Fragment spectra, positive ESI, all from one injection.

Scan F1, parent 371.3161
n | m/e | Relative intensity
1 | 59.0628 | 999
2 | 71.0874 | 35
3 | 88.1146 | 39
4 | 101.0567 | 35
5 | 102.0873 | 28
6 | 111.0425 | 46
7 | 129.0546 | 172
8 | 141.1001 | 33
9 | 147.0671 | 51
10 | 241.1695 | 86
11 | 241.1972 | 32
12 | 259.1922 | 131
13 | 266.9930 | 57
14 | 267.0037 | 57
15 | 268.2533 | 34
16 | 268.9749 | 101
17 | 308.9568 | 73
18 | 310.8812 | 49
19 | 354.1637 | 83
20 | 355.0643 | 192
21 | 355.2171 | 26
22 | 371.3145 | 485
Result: Composition C22H43O4+; not identified further. This scan alone may not settle the call. It comes off at 133 s.

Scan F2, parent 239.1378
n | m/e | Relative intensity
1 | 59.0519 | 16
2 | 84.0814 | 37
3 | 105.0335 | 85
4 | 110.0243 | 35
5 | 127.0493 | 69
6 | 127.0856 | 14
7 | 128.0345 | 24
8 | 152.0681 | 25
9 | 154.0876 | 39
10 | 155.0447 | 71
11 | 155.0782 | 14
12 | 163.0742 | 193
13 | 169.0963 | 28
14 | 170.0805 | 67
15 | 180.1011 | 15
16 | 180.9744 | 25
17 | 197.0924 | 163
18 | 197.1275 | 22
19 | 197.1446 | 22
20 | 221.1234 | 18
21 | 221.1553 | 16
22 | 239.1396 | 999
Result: Small ions: 170.0805 C8H12NO3+, 155.0447 C6H7N2O3+, 127.0493 C5H7N2O2+. No formula scored well. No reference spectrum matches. It comes off at 139 s.

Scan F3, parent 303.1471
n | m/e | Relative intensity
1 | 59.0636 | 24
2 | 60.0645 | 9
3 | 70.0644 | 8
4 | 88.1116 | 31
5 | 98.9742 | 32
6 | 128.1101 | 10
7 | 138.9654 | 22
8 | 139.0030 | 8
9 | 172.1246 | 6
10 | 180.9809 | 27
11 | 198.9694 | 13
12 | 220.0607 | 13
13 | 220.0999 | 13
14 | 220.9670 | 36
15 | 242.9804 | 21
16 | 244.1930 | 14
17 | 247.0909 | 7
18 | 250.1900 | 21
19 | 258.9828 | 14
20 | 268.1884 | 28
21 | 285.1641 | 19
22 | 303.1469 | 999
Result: Small ions: 88.1116 C5H14N+, 70.0644 C4H8N+. Often a marker: 70.0644 (proline immonium); isomers are possible. No formula scored well. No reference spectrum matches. It comes off at 131 s.

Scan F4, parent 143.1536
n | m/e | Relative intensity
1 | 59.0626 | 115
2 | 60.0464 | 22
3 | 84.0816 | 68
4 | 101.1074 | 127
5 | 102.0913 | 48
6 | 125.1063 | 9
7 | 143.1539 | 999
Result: C8H19N2+; most likely C8H18N2 as [M+H]+. No structure assigned. It comes off at 140 s.

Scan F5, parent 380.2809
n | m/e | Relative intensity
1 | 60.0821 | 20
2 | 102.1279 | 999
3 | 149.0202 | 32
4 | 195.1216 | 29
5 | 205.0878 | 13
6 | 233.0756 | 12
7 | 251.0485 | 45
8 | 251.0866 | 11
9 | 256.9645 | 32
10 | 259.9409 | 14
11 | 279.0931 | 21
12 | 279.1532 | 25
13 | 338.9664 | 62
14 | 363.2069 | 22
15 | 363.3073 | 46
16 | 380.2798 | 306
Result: Small ions: 102.1279 C6H16N+. Tentative formulas, best first: C22H38NO4+ (34% of fragment height). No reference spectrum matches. It comes off at 7 s.

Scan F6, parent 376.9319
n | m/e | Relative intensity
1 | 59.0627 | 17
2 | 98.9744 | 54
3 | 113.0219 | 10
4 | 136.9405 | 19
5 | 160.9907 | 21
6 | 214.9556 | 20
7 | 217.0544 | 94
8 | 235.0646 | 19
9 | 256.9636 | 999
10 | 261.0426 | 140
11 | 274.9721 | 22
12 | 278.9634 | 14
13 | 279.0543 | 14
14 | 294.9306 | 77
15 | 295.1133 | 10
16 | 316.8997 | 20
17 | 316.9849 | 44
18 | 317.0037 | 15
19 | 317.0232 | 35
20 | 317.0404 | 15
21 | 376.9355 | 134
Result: Reads as inorganic or metal-containing ion. Confidence 0.80. It comes off at 26 s.

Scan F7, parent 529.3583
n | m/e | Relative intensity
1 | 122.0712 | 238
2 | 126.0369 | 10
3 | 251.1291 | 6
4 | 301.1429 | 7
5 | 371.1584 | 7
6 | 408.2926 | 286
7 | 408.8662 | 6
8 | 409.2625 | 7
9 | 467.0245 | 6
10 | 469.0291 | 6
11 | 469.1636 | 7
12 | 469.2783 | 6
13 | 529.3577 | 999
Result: C30H49N4O2S+; most likely C30H49N4O2S as [M]+. No structure assigned. Likely class: Diazines. Confidence 0.88. It comes off at 119 s.
Possible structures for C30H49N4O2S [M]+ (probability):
  CCCCCCCCC=CCCCCCCCC(=O)OCCc1sc[n+](Cc2cnc(C)nc2N)c1C (in silico), p=14%
  other, p=86%
Annotated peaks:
  529.3577 = precursor
  408.2926 = C24H42NO2S+
  122.0712 = C6H8N3+

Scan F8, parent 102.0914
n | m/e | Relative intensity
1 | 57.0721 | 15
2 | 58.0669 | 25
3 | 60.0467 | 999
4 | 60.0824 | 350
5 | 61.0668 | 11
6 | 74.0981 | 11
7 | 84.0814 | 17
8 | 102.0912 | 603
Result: Tentative composition C5H12NO+. It comes off at 97 s.

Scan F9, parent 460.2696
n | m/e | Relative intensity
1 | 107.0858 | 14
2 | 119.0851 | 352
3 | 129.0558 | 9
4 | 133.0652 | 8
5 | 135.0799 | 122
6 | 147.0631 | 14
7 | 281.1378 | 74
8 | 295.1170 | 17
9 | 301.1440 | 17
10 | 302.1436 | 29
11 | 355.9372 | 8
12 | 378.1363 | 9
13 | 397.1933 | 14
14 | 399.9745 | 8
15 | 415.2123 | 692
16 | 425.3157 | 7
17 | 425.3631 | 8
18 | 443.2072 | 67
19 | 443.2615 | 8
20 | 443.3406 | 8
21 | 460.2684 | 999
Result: Small ions: 135.0799 C9H11O+, 119.0851 C9H11+. No formula scored well. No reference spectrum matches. It comes off at 45 s.

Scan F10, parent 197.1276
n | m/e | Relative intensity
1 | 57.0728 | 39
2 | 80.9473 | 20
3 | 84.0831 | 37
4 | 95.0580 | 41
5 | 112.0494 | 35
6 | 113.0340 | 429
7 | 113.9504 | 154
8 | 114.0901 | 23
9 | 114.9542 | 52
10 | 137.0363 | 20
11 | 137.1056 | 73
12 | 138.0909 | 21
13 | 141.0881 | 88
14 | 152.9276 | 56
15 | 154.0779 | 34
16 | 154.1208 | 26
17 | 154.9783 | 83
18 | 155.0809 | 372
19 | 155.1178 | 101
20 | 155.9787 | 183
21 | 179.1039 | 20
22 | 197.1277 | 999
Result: C10H17N2O2+; most likely C10H16N2O2 as [M+H]+. No structure assigned. Confidence 0.84. It comes off at 138 s.
Annotated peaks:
  197.1277 = precursor
  155.1178 = C8H15N2O+
  155.0809 = C7H11N2O2+
  138.0909 = C8H12NO+
  114.0901 = C6H12NO+
  113.0340 = C4H5N2O2+

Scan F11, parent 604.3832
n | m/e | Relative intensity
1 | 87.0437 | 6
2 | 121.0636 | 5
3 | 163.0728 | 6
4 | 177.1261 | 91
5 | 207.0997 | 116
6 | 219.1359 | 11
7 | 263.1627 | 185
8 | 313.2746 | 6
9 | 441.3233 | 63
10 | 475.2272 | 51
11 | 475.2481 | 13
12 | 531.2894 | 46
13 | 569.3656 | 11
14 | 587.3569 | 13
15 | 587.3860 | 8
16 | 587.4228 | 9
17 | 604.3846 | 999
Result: No formula scored well. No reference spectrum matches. It comes off at 76 s.

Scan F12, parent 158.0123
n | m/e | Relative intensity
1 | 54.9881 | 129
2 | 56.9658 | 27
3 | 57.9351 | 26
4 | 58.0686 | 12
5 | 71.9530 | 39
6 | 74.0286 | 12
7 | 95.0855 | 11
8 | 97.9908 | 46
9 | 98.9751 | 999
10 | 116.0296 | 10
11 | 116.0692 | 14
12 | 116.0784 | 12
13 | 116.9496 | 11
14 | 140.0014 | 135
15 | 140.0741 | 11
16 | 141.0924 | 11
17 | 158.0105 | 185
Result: Reads as inorganic or metal-containing ion. Confidence 0.80. It comes off at 36 s.

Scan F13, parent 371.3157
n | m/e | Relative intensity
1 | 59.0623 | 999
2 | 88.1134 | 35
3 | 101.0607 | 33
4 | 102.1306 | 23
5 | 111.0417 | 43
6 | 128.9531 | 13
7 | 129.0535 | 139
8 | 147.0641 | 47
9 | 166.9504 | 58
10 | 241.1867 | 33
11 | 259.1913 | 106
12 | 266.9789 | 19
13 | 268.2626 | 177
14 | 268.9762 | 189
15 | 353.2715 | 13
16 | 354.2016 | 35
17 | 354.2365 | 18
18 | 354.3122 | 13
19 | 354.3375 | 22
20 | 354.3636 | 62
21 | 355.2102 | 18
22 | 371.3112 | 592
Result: Tentative composition C22H43O4+. The call may need more than this one scan. It comes off at 57 s.

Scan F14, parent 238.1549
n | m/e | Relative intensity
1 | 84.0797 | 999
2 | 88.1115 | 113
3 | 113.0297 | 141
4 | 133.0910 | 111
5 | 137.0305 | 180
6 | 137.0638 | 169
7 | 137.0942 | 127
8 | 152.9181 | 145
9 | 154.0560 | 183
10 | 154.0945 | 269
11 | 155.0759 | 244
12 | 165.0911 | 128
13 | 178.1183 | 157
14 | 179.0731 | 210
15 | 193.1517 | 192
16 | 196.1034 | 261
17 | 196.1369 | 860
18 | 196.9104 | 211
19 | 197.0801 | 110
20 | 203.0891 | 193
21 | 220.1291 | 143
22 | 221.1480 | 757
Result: Small ions: 165.0911 C10H13O2+, 88.1115 C5H14N+. No formula scored well. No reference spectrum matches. It comes off at 8 s.

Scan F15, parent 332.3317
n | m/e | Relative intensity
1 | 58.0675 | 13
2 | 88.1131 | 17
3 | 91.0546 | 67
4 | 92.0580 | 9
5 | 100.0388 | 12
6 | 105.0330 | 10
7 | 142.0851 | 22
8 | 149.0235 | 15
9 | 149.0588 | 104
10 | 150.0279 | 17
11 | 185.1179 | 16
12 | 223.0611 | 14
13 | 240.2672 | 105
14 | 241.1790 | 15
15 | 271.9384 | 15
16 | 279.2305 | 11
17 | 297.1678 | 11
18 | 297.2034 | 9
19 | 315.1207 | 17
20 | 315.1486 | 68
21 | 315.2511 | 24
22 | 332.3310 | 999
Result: Composition C23H42N+; not identified further. This scan alone may not settle the call. It comes off at 82 s.

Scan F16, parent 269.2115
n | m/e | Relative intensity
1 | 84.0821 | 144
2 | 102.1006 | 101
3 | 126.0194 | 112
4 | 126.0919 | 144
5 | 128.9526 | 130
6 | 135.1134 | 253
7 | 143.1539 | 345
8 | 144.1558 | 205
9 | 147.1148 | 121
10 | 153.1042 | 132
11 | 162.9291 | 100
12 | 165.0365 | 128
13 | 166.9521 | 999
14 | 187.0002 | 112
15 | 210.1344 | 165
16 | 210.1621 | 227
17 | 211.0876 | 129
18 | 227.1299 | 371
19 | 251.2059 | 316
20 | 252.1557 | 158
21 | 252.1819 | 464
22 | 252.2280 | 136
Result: No formula scored well. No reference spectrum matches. It comes off at 126 s.

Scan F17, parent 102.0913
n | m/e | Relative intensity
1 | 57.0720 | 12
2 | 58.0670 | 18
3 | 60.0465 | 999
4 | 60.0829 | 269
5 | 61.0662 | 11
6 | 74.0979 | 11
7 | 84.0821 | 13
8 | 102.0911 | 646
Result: Tentative composition C5H12NO+. It comes off at 71 s.

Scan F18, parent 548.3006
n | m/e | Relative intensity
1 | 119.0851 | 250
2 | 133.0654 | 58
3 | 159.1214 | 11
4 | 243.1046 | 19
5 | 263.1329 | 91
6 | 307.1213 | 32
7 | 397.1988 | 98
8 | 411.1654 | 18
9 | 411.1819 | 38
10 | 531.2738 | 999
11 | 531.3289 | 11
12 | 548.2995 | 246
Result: C33H42NO6+; most likely C33H38O6 as [M+NH4]+. No structure assigned. Confidence 0.90. It comes off at 133 s.
Annotated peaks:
  548.2995 = precursor
  531.2738 = C33H39O6+
  397.1988 = C24H29O5+
  119.0851 = C9H11+

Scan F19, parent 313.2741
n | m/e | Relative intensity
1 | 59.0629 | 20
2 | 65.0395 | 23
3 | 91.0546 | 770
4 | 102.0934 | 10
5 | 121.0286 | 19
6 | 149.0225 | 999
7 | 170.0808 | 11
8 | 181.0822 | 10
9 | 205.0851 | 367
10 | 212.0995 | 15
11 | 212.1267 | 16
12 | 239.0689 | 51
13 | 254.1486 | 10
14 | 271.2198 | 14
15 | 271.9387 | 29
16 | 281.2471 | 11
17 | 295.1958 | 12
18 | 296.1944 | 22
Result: Tentative composition C19H37O3+. May be an in-source fragment. It comes off at 98 s.

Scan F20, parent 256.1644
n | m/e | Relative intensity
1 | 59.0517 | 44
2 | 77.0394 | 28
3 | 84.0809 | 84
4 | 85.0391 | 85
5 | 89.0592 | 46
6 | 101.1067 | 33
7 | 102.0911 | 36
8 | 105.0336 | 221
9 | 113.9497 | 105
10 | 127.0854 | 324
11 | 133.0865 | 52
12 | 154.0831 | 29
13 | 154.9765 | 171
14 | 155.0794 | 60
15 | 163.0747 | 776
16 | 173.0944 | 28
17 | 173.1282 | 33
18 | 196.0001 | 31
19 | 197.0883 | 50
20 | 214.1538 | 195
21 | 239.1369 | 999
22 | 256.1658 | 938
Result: Tentative composition C12H22N3O3+. Confidence 0.87. It comes off at 60 s.
Annotated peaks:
  256.1658 = precursor
  214.1538 = C10H20N3O2+
  163.0747 = C10H11O2+
  127.0854 = C6H11N2O+
  105.0336 = C7H5O+
  85.0391 = C3H5N2O+
  84.0809 = C5H10N+

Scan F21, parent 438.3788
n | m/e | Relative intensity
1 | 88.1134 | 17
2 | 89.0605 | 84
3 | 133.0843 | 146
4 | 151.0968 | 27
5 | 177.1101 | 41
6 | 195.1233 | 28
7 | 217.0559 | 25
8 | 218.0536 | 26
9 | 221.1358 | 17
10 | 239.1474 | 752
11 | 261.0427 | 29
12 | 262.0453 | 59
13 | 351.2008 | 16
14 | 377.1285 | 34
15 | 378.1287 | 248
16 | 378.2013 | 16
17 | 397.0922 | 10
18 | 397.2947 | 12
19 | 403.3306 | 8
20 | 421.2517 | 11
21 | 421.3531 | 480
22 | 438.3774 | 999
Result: Composition C23H52NO6+; not identified further. This scan alone may not settle the call. It comes off at 131 s.

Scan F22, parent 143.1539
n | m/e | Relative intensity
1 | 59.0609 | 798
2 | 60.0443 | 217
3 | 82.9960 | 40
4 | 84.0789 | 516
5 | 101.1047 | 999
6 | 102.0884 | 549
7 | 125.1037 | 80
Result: Precursor loses C3H9N to 84.0789. Small ions: 59.0609 C2H7N2+. No formula scored well. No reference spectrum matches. It comes off at 12 s.

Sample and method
Species: Homo sapiens
Study design: Huh-7 (HuH-7 Lok) hepatoma cells with stable overexpression or shRNA knockdown of NAFLD-associated genes (GCKR, PPP1R3B, TM6SF2) were lipid-starved and loaded with oleic acid. Untargeted lipidomics compares each modified line with its vector or non-targeting control.
Strain: HuH-7 Lok
Medium: delipidated serum DMEM
Method: positive mode QTOF lipidomics
Genotype: empty vector control
Material: cultured hepatoma cells
Time: 24 h
Treatment: oleic acid 200 uM
Dataset: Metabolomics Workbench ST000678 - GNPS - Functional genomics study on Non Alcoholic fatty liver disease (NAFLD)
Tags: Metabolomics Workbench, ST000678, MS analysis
